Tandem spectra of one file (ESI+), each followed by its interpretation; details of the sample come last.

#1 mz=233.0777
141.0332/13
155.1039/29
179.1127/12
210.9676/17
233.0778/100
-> Best ion formula, uncertain: C11H14NaO4+. This ion alone may not settle the call. RT = 0.9 min

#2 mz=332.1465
105.0313/19
149.0612/100 <C9H9O2+ (C9H13NO3 lost)>
150.0675/42
207.2096/18
233.0858/33
275.1254/14 <C16H19O4+ (C2H3NO lost)>
304.8889/10
315.1378/21
316.1356/10
320.0924/19
-> The ion is C18H22NO5+. This scan alone may not settle the call. RT = 0.9 min

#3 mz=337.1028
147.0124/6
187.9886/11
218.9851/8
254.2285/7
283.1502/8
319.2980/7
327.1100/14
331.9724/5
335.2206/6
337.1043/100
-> Best ion formula, uncertain: C18H18NaO5+. This ion alone may not settle the call. RT = 1.2 min

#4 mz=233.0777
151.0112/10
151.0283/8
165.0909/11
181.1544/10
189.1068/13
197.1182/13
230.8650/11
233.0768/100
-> Best ion formula, uncertain: C11H14NaO4+. This scan alone may not settle the call. RT = 1.4 min

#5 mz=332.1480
148.9357/20
149.0295/18
149.0592/100 <C9H9O2+ (piece *CCOC(=O)c1ccccc1)>
150.0632/14
151.0969/19 <C6H15O4+ (C12H7NO lost)>
199.0746/13 <C13H11O2+ (C5H11NO3 lost)>
214.8638/13
285.1910/17
316.1242/18
317.3080/18
-> [M+NH4]+ of C18H18O5: Diethylene glycol dibenzoate, O=C(OCCOCCOC(=O)c1ccccc1)c1ccccc1. Likely class: Benzene and substituted derivatives. This scan alone may not settle the call. RT = 1.4 min.
Possible structures for C18H18O5 [M+NH4]+ (probability): Diethylene glycol dibenzoate, O=C(OCCOCCOC(=O)c1ccccc1)c1ccccc1, p=0.91; something else, p=0.09

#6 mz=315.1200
105.0353/18 <C7H5O+ benzoyl>
149.0604/100 <C9H9O2+ (piece *CCOC(=O)c1ccccc1)>
150.0655/19
259.1293/11
268.0659/17
269.1299/19
275.0823/15
279.1634/12
288.1115/17
-> Likely Diethylene glycol dibenzoate, O=C(OCCOCCOC(=O)c1ccccc1)c1ccccc1 (C18H18O5, [M+H]+). This scan alone may not settle the call. RT = 1.5 min.
Possible structures for C18H18O5 [M+H]+ (probability): Diethylene glycol dibenzoate, O=C(OCCOCCOC(=O)c1ccccc1)c1ccccc1, p=0.90; something else, p=0.10

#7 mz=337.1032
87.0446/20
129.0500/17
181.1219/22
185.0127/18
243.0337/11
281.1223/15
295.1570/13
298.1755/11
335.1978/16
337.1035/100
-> Best ion formula, uncertain: C18H18NaO5+. This ion alone may not settle the call. RT = 1.6 min

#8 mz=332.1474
105.0316/23
149.0584/100 <C9H9O2+ (piece *CCOC(=O)c1ccccc1)>
149.0862/18
150.0656/17
155.1007/15
209.1310/19 <C16H17+ (C2H5NO5 lost)>
243.0647/13 <C14H11O4+ (C4H11NO lost)>
275.1738/18
315.1259/22 <C18H19O5+ (NH3 lost)>
321.1680/28
-> Likely Diethylene glycol dibenzoate, O=C(OCCOCCOC(=O)c1ccccc1)c1ccccc1 (C18H18O5, [M+NH4]+). This scan alone may not settle the call. RT = 2.0 min.
Possible structures for C18H18O5 [M+NH4]+ (probability): Diethylene glycol dibenzoate, O=C(OCCOCCOC(=O)c1ccccc1)c1ccccc1, p=0.73; something else, p=0.27

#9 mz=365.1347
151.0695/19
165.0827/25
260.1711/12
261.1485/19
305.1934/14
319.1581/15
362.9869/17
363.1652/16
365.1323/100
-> Best ion formula, uncertain: C20H22NaO5+. This ion alone may not settle the call. RT = 2.0 min

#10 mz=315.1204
102.0906/14
105.0322/13 <C7H5O+>
123.1177/9
149.0591/100 <C9H9O2+ (C9H10O3 lost)>
149.0910/9
151.0573/9
163.0726/8
183.1051/8
184.1792/9
288.1102/8
-> Tentatively Diethylene glycol dibenzoate, O=C(OCCOCCOC(=O)c1ccccc1)c1ccccc1 or a related isomer (C18H18O5, [M+H]+). RT = 2.2 min.
Possible structures for C18H18O5 [M+H]+ (probability): Diethylene glycol dibenzoate, O=C(OCCOCCOC(=O)c1ccccc1)c1ccccc1, p=0.44; something else, p=0.56

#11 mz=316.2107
102.0779/15
102.0911/27 <C5H12NO+>
106.0356/13
115.0382/14 <C5H7O3+>
123.1171/17 <C9H15+ (C7H15NO5 lost)>
149.0592/100 <C9H9O2+ (C7H21NO3 lost)>
151.0614/12
247.8732/3
314.2609/6
316.2106/59 <precursor>
-> Likely formula C16H29NO5 ([M+H]+, ion C16H30NO5+). This scan alone may not settle the call. RT = 2.2 min.
Possible structures for C16H29NO5 [M+H]+ (probability): COC(=O)CCC(=O)OCCN1C(C)(C)CC(O)CC1(C)C, p=0.09; CC1(C)CC(OC(=O)CCCC(=O)O)CC(C)(C)N1CCO (in silico), p=0.03; something else, p=0.88

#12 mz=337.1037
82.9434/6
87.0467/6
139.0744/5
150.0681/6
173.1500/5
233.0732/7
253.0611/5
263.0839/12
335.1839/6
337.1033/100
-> Best ion formula, uncertain: C18H18NaO5+. This ion alone may not settle the call. RT = 2.4 min

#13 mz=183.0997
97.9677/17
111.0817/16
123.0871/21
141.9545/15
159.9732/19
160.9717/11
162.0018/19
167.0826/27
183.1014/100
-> Best ion formula, uncertain: C10H15O3+. This scan alone may not settle the call. RT = 2.5 min

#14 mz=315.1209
105.0350/27 <C7H5O+ benzoyl>
113.0928/12
149.0581/100 <C9H9O2+ (piece *CCOC(=O)c1ccccc1)>
150.0657/9
219.0905/17
226.9927/11
243.9286/9
268.2867/8
313.2691/14
-> Likely Diethylene glycol dibenzoate, O=C(OCCOCCOC(=O)c1ccccc1)c1ccccc1 (C18H18O5, [M+H]+). This scan alone may not settle the call. RT = 2.6 min.
Possible structures for C18H18O5 [M+H]+ (probability): Diethylene glycol dibenzoate, O=C(OCCOCCOC(=O)c1ccccc1)c1ccccc1, p=0.71; something else, p=0.29

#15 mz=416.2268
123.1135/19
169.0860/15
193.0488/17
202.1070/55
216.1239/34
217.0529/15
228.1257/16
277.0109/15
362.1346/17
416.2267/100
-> The ion is C20H34NO8+. This scan alone may not settle the call. RT = 2.6 min

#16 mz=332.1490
149.0598/100 <C9H9O2+ (C9H13NO3 lost)>
151.0995/18
166.0264/15
179.0006/15
229.0654/17 <C17H9O+ (CH13NO4 lost)>
270.1402/14
285.0233/15
288.9502/12
317.1842/13
330.1860/12
-> Best ion formula, uncertain: C18H22NO5+. RT = 2.6 min

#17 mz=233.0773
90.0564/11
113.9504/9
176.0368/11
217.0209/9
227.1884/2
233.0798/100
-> The ion is C11H14NaO4+. This ion alone may not settle the call. RT = 2.7 min

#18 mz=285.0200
108.0439/15 <C6H6NO+ (C4H4ClN3OS lost)>
109.0466/5
110.0847/6
111.1131/6
130.0157/9 <C4H5ClN3+ (C6H5NO2S lost)>
156.0122/64 <C6H6NO2S+ (C4H4ClN3 lost)>
157.0153/5
158.0085/7
221.0437/5
285.0207/100 <precursor>
-> Tentatively Sulfaclozine, Nc1ccc(S(=O)(=O)Nc2cncc(Cl)n2)cc1 (C10H9ClN4O2S, [M+H]+). Likely class: Benzene and substituted derivatives. RT = 2.8 min.
Possible structures for C10H9ClN4O2S [M+H]+ (probability): Sulfaclozine, Nc1ccc(S(=O)(=O)Nc2cncc(Cl)n2)cc1, p=0.56; Sulfachloropyridazine, Nc1ccc(S(=O)(=O)Nc2ccc(Cl)nn2)cc1, p=0.33; sulfachlorpyrazine, Nc1ccc(S(=O)(=O)Nc2cnc(Cl)cn2)cc1, p=0.05; something else, p=0.06

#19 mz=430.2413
159.0597/24
197.1044/19
216.1210/45 <C10H18NO4+>
220.0975/38 <C12H14NO3+>
233.0977/22 <C17H13O+ (C4H23NO7 lost)>
256.1563/19 <C13H22NO4+ (C8H14O4 lost)>
310.9023/21
415.2255/23
428.2180/19
430.2424/100 <precursor>
-> Likely COC(=O)CCC(=O)OCCN1C(C)(C)CC(OC(=O)CCC(=O)OC)CC1(C)C (C21H35NO8, [M+H]+). This scan alone may not settle the call. RT = 3.0 min.
Possible structures for C21H35NO8 [M+H]+ (probability): COC(=O)CCC(=O)OCCN1C(C)(C)CC(OC(=O)CCC(=O)OC)CC1(C)C, p=0.72; something else, p=0.28

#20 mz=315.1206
97.0964/9
105.0339/22 <C7H5O+>
133.0558/11
149.0583/100
150.0662/11
196.9534/10
217.0736/9
279.1963/12
313.1571/13
313.2346/7
-> Best ion formula, uncertain: C16H20NaO5+. This scan alone may not settle the call. RT = 3.1 min.
Possible structures for C16H20O5 [M+Na]+ (probability): 2-[2-(2-prop-2-ynoxyethoxy)ethoxy]ethyl benzoate, C#CCOCCOCCOCCOC(=O)c1ccccc1, p=0.25; something else, p=0.75

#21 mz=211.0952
105.0332/83 <C7H5O+ benzoyl>
116.8793/4
149.0604/100 <C9H9O2+ (piece *CCOC(=O)c1ccccc1)>
150.0681/18
151.1165/26
165.1268/17
175.0999/21
193.1403/18
211.0974/15 <precursor>
-> Likely 2-(2-Hydroxyethoxy)ethyl benzoate, O=C(OCCOCCO)c1ccccc1 (C11H14O4, [M+H]+). Likely class: Benzene and substituted derivatives. RT = 3.1 min.
Possible structures for C11H14O4 [M+H]+ (probability): 2-(2-Hydroxyethoxy)ethyl benzoate, O=C(OCCOCCO)c1ccccc1, p=0.73; something else, p=0.27

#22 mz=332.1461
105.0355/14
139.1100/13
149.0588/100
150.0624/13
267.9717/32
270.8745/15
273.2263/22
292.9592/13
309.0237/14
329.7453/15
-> Best ion formula, uncertain: C18H22NO5+. This scan alone may not settle the call. Much of the strong signal is not assigned to this ion. RT = 3.2 min

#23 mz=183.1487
84.0809/6 <C5H10N+ (C5H9NO lost)>
100.0616/6
100.0755/8 <C5H10NO+ (C5H9N lost)>
116.9438/6
125.0613/6
156.1384/60 <C9H18NO+ (HCN lost)>
156.1967/6
157.1402/10
159.9681/10
183.1486/100 <precursor>
-> Likely formula C10H18N2O ([M+H]+, ion C10H19N2O+). This scan alone may not settle the call. RT = 3.3 min

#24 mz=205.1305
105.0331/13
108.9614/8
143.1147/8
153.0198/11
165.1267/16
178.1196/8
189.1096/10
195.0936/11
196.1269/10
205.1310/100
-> Best ion formula, uncertain: C10H18N2NaO+. This scan alone may not settle the call. RT = 3.3 min

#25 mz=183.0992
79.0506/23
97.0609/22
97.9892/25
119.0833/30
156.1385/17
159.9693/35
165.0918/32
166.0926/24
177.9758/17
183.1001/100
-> Best ion formula, uncertain: C10H15O3+. This scan alone may not settle the call. RT = 3.4 min

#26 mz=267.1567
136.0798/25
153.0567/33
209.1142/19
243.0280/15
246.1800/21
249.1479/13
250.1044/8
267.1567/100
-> Best ion formula, uncertain: C15H23O4+. This scan alone may not settle the call. RT = 3.4 min

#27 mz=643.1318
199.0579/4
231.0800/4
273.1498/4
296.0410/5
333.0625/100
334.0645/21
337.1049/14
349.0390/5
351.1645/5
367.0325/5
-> Best ion formula, uncertain: C24H28N8NaO8S2+. This scan alone may not settle the call. RT = 3.4 min

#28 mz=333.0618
133.0902/26
137.1388/13
149.0393/15
149.0600/100 <C9H9O2+ (C3H5N4NaO2S lost)>
150.0643/15
187.1128/13
275.0223/12
275.1974/13
331.2157/14
333.0625/92 <precursor>
-> Tentatively Sulfadimethoxine, COc1cc(NS(=O)(=O)c2ccc(N)cc2)nc(OC)n1 (C12H14N4O4S, [M+Na]+). Likely class: Benzene and substituted derivatives. This ion alone may not settle the call. RT = 3.5 min

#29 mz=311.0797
141.0613/5
155.0678/5
156.0126/12 <C6H6NO2S+ (C6H9N3O2 lost)>
156.0757/5 <C6H10N3O2+ (C6H5NO2S lost)>
157.0791/10
209.1372/5
218.0217/7
245.1021/5 <C12H13N4O2+ (H2O2S lost)>
246.1063/6
311.0816/100 <precursor>
-> [M+H]+ of C12H14N4O4S; probably Sulfadimethoxine, COc1cc(NS(=O)(=O)c2ccc(N)cc2)nc(OC)n1 or a near isomer. Likely class: Benzene and substituted derivatives. RT = 3.5 min.
Possible structures for C12H14N4O4S [M+H]+ (probability): Sulfadoxine, COc1ncnc(NS(=O)(=O)c2ccc(N)cc2)c1OC, p=0.30; Sulfadimethoxine, COc1cc(NS(=O)(=O)c2ccc(N)cc2)nc(OC)n1, p=0.28; sulphamoprine, COc1cc(OC)nc(NS(=O)(=O)c2ccc(N)cc2)n1, p=0.05; something else, p=0.37

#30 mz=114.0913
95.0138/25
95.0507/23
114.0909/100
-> Best ion formula, uncertain: C6H12NO+. This scan alone may not settle the call. RT = 3.7 min

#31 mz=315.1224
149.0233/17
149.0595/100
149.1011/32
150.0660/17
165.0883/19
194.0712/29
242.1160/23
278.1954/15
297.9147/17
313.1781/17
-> Best ion formula, uncertain: C18H19O5+. This scan alone may not settle the call. RT = 3.8 min

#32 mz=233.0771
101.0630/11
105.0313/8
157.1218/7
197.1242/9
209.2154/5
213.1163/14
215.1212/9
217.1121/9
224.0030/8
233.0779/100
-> Best ion formula, uncertain: C11H14NaO4+. This ion alone may not settle the call. RT = 3.8 min

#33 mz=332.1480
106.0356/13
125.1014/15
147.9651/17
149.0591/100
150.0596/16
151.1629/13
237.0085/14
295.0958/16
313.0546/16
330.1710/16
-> The ion is C18H22NO5+. This scan alone may not settle the call. Much of the strong signal is not assigned to this ion. RT = 3.8 min

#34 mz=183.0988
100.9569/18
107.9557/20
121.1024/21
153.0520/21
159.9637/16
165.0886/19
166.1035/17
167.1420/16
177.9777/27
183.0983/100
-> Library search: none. Formula: undetermined. Precursor loses H2O to 165.0886. RT = 3.9 min

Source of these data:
Instrument: maXis
Run type: blank
Method: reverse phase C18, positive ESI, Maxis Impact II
Title: Lululemon clothes study
